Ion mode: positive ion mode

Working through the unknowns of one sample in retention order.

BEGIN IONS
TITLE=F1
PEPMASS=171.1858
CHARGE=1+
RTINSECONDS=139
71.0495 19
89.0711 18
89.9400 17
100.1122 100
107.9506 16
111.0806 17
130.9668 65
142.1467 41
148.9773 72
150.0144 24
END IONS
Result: C10H23N2+; most likely C10H22N2 as [M+H]+. No structure assigned. Some main peaks are unassigned, so the spectrum may be mixed.

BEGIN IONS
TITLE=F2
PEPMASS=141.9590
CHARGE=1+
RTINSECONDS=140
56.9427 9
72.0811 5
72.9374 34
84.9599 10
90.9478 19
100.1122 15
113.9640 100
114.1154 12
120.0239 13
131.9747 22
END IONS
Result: Likely inorganic or metal-containing ion.

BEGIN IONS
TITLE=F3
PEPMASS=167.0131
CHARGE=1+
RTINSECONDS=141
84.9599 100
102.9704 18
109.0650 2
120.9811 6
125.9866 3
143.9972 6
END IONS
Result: Likely inorganic or metal-containing ion.

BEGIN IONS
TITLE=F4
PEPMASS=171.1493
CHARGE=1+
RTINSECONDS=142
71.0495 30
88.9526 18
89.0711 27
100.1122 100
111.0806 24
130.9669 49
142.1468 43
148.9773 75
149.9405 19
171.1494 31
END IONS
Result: C9H19N2O+; most likely C9H18N2O as [M+H]+. No structure assigned.
Fragment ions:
  71.0495: C4H7O+
  89.0711: C3H9N2O+
  100.1122: C6H14N+
  111.0806: C7H11O+
  171.1494: C9H19N2O+ precursor

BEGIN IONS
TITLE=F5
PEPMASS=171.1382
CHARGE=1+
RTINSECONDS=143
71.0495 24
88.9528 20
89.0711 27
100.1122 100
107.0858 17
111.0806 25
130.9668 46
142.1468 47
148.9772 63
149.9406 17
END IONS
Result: C10H19O2+; most likely C10H18O2 as [M+H]+. No structure assigned. Some main peaks are unassigned, so the spectrum may be mixed.

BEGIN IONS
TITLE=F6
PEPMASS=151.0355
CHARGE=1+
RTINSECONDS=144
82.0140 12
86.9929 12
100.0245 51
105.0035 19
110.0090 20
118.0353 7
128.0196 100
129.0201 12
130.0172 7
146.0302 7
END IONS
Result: Probably not a sample metabolite as such: magnesium adduct ion, MgC5H7N2O2+.

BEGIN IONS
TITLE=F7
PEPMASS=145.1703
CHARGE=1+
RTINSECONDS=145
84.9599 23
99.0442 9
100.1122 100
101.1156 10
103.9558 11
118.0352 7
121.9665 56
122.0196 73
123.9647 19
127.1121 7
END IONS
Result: C8H21N2+; most likely C8H20N2 as [M+H]+. No structure assigned. Some main peaks are unassigned, so the spectrum may be mixed.

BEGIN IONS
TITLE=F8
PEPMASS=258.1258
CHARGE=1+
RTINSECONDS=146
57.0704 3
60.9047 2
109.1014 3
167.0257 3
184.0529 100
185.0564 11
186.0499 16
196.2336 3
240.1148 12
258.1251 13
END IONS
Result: Tentatively CC(NC(C)(C)C)C(O)c1ccc(O)c(Cl)c1 or a related isomer (C13H20ClNO2, [M+H]+).
Fragment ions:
  184.0529: C9H11ClNO+
  240.1148: C13H19ClNO+
  258.1251: C13H21ClNO2+ precursor
Chance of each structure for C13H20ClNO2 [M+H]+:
  CC(NC(C)(C)C)C(O)c1ccc(O)c(Cl)c1, p=44%
  not listed, p=56%

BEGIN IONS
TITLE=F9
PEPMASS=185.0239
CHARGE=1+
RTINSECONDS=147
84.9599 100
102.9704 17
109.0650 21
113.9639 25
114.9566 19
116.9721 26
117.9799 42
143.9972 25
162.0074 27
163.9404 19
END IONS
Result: Likely inorganic or metal-containing ion.

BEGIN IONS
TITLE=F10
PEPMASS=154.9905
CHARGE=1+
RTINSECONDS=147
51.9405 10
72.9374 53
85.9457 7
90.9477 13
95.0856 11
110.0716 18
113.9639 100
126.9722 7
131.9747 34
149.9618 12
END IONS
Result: Likely inorganic or metal-containing ion.

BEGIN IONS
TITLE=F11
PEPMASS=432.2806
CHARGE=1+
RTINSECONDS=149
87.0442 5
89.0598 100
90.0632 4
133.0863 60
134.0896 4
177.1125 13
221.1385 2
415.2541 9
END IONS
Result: [M+NH4]+ of C18H38O10, probably Nonaethylene glycol, OCCOCCOCCOCCOCCOCCOCCOCCOCCO.
Fragment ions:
  87.0442: C4H7O2+
  89.0598: C4H9O2+ from *CCOCCO
  133.0863: C6H13O3+ from *CCOCCOCCO
  177.1125: C8H17O4+ from *CCOCCOCCOCCO
  415.2541: C18H39O10+
Chance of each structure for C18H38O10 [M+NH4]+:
  Nonaethylene glycol, OCCOCCOCCOCCOCCOCCOCCOCCOCCO, p=88%
  not listed, p=12%

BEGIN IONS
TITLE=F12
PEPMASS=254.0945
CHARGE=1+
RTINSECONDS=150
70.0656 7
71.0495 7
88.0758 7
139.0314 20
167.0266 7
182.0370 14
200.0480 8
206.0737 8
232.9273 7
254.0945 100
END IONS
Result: C13H17ClNO2+; most likely C13H16ClNO2 as [M+H]+. No structure assigned.
Fragment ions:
  70.0656: C4H8N+
  71.0495: C4H7O+
  88.0758: C4H10NO+
  139.0314: C8H8Cl+
  167.0266: C9H8ClO+
  182.0370: C9H9ClNO+
  200.0480: C9H11ClNO2+
  206.0737: C12H13ClN+
  254.0945: C13H17ClNO2+ precursor

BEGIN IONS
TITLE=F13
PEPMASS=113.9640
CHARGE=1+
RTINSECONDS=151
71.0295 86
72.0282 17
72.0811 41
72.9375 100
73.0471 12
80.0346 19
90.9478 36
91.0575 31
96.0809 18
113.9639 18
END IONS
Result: Probably not a sample metabolite as such: iron adduct ion, FeC2H4NO+. A better scan would help confirm this.

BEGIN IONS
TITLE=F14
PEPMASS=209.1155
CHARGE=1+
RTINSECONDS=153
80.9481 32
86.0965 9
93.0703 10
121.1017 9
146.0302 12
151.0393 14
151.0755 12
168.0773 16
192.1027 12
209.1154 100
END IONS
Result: Small ions: 168.0773 C7H10N3O2+, 151.0755 C9H11O2+, 86.0965 C5H12N+. Possible markers: 86.0965 (leucine or isoleucine immonium).

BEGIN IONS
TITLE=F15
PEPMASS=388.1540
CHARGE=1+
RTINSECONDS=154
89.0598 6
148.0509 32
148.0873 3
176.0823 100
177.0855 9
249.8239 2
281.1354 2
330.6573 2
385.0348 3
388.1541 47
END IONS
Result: Tentatively 4'-hydroxytrazodone, O=c1n(CCCN2CCN(c3ccc(O)c(Cl)c3)CC2)nc2ccccn12 (C19H22ClN5O2, [M+H]+). Likely class: Diazinanes.
Fragment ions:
  148.0509: C7H6N3O+
  176.0823: C9H10N3O+
  388.1541: C19H23ClN5O2+ precursor
Chance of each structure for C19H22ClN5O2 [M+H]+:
  4'-hydroxytrazodone, O=c1n(CCCN2CCN(c3ccc(O)c(Cl)c3)CC2)nc2ccccn12, p=62%
  O=c1n(CCC[N+]2([O-])CCN(c3cccc(Cl)c3)CC2)nc2ccccn12, p=4%
  not listed, p=34%

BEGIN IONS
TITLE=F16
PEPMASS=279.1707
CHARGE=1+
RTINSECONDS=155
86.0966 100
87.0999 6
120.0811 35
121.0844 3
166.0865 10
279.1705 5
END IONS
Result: Tentatively H-Leu-Phe-OH, CC(C)CC(N)C(=O)NC(Cc1ccccc1)C(=O)O or a related isomer (C15H22N2O3, [M+H]+). Likely class: Carboxylic acids and derivatives.
Fragment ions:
  86.0966: C5H12N+
  120.0811: C8H10N+
  166.0865: C9H12NO2+
  279.1705: C15H23N2O3+ precursor
Chance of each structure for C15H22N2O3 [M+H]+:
  H-Leu-Phe-OH, CC(C)CC(N)C(=O)NC(Cc1ccccc1)C(=O)O, p=53%
  H-Ile-Phe, CCC(C)C(N)C(=O)NC(Cc1ccccc1)C(=O)O, p=6%
  not listed, p=41%

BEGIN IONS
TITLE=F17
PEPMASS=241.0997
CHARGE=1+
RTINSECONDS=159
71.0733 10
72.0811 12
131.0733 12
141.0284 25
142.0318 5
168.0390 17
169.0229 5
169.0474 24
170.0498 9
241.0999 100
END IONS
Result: Small ions: 72.0811 C4H10N+.

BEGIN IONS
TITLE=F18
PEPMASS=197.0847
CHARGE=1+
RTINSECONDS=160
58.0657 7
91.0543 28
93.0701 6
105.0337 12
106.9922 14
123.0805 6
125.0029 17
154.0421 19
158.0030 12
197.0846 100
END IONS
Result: Small ions: 93.0701 C7H9+, 91.0543 C7H7+. Possible markers: 91.0543 (benzyl or tropylium). Formula candidates: C10H14ClN2+ 0.09.

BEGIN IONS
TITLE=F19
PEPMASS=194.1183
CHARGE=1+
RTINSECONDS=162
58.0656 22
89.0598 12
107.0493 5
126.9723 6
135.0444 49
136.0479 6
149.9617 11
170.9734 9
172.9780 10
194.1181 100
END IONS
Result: Ion formula probably C11H16NO2+.
Fragment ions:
  58.0656: C3H8N+
  107.0493: C7H7O+
  135.0444: C8H7O2+
  194.1181: C11H16NO2+ precursor
Chance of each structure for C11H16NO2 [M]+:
  (3-carboxyphenyl)methyl-trimethylazanium, C[N+](C)(C)Cc1cccc(C(=O)O)c1, p=47%
  (4-carboxyphenyl)methyl-trimethylazanium, C[N+](C)(C)Cc1ccc(C(=O)O)cc1, p=5%
  not listed, p=48%

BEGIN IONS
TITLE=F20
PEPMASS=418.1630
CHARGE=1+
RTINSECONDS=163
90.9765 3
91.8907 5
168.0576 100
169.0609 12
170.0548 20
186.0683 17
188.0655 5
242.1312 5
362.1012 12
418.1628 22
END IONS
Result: Likely CC(NC(C)(C)C)C(OC1OC(C(=O)O)C(O)C(O)C1O)c1cccc(Cl)c1 or a close isomer (C19H28ClNO7, [M+H]+). Likely class: Organooxygen compounds.
Fragment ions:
  168.0576: C9H11ClN+
  186.0683: C9H13ClNO+
  242.1312: C13H21ClNO+
  362.1012: C15H21ClNO7+
  418.1628: C19H29ClNO7+ precursor
Chance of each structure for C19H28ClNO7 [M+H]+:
  CC(NC(C)(C)C)C(OC1OC(C(=O)O)C(O)C(O)C1O)c1cccc(Cl)c1, p=73%
  CC(C(O)c1cccc(Cl)c1)N(C1OC(C(=O)O)C(O)C(O)C1O)C(C)(C)C, p=5%
  not listed, p=22%

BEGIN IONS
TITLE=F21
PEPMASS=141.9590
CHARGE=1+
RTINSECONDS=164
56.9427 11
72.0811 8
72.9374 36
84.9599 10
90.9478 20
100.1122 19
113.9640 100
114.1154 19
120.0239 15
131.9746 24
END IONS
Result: Likely inorganic or metal-containing ion.

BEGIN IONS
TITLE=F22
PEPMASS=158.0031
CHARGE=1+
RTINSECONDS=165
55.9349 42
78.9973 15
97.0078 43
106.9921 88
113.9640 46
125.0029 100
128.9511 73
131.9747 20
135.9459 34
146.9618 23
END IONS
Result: No confident match or formula.

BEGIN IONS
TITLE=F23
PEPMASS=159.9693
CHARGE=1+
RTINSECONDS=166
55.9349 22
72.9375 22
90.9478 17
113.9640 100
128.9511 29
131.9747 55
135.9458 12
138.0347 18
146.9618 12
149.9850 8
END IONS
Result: Likely inorganic or metal-containing ion.

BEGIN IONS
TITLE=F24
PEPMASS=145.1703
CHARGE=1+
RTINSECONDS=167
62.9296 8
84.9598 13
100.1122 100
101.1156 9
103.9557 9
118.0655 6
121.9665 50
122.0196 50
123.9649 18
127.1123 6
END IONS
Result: C8H21N2+; most likely C8H20N2 as [M+H]+. No structure assigned. Some main peaks are unassigned, so the spectrum may be mixed.

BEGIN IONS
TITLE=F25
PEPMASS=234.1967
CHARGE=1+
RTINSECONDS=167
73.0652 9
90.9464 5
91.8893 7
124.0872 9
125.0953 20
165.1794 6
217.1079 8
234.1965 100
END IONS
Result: Small ions: 124.0872 C6H10N3+.

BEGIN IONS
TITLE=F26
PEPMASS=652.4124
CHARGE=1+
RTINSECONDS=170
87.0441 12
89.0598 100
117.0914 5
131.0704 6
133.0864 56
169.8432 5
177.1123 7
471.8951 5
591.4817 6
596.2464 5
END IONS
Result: [M+NH4]+ of C28H58O15, probably HO-PEG14-OH, OCCOCCOCCOCCOCCOCCOCCOCCOCCOCCOCCOCCOCCOCCO. Likely class: Organooxygen compounds.
Fragment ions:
  87.0441: C4H7O2+
  89.0598: C4H9O2+ from *CCOCCO
  117.0914: C6H13O2+
  131.0704: C6H11O3+
  133.0864: C6H13O3+ from *CCOCCOCCO
  177.1123: C8H17O4+ from *CCOCCOCCOCCO
Chance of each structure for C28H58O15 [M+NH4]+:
  HO-PEG14-OH, OCCOCCOCCOCCOCCOCCOCCOCCOCCOCCOCCOCCOCCOCCO, p=84%
  not listed, p=16%

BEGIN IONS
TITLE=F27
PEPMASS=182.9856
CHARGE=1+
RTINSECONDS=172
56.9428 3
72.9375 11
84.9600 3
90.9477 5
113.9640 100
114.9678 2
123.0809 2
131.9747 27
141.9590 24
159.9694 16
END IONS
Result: Likely inorganic or metal-containing ion.

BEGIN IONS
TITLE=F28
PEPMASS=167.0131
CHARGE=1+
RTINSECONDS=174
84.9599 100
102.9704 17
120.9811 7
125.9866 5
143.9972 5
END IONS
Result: Likely inorganic or metal-containing ion.

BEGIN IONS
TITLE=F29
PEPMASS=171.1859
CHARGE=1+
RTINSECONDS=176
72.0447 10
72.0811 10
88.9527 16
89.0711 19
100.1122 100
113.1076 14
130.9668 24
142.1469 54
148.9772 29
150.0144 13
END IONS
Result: C10H23N2+; most likely C10H22N2 as [M+H]+. No structure assigned.
Fragment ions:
  72.0811: C4H10N+
  100.1122: C6H14N+
  113.1076: C6H13N2+
Chance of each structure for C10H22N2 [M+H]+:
  N,N,N',N'-tetraethylethene-1,2-diamine, CCN(C=CN(CC)CC)CC, p=17%
  not listed, p=83%

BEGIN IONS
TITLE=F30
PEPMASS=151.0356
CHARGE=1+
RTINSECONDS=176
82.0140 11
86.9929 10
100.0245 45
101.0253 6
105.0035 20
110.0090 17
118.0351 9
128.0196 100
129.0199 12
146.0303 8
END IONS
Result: Probably not a sample metabolite as such: magnesium adduct ion, MgC5H7N2O2+.
